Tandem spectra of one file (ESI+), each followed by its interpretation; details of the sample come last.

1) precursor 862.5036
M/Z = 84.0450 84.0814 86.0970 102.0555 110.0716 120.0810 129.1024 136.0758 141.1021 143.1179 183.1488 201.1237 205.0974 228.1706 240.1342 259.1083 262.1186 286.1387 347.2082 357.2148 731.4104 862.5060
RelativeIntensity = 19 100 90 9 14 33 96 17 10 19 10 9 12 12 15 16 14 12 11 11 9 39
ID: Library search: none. Formula: undetermined. Small ions: 143.1179 C7H15N2O+, 141.1021 C7H13N2O+, 136.0758 C8H10NO+, 110.0716 C5H8N3+, 102.0555 C4H8NO2+, 86.0970 C5H12N+, 84.0814 C5H10N+, 84.0450 C4H6NO+. Observed at 4.9 min.

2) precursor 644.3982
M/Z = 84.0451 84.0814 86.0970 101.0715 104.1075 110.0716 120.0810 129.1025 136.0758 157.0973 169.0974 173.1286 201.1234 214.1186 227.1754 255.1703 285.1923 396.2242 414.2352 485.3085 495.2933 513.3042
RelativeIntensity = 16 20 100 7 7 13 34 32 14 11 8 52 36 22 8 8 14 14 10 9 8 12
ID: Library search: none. Formula: undetermined. Small ions: 173.1286 C8H17N2O2+, 169.0974 C8H13N2O2+, 157.0973 C7H13N2O2+, 136.0758 C8H10NO+, 110.0716 C5H8N3+, 104.1075 C5H14NO+, 101.0715 C4H9N2O+, 86.0970 C5H12N+, 84.0814 C5H10N+, 84.0451 C4H6NO+. Observed at 5.2 min.

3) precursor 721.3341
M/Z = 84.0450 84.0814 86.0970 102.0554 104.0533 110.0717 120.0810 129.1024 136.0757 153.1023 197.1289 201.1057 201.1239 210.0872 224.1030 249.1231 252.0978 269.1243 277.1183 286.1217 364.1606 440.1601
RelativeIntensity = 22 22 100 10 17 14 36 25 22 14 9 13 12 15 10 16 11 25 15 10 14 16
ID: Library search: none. Formula: undetermined. Small ions: 153.1023 C8H13N2O+, 136.0757 C8H10NO+, 110.0717 C5H8N3+, 102.0554 C4H8NO2+, 86.0970 C5H12N+, 84.0814 C5H10N+, 84.0450 C4H6NO+. Observed at 5.1 min.

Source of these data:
Organism listed for the study: Lingulodinium
Acquired on: Q Exactive
Preparation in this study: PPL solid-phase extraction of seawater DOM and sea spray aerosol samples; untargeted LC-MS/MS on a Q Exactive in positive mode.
Run details: material: seawater dissolved organic matter (PPL extracted); method: positive mode; setting: coastal pier, red tide bloom
Project: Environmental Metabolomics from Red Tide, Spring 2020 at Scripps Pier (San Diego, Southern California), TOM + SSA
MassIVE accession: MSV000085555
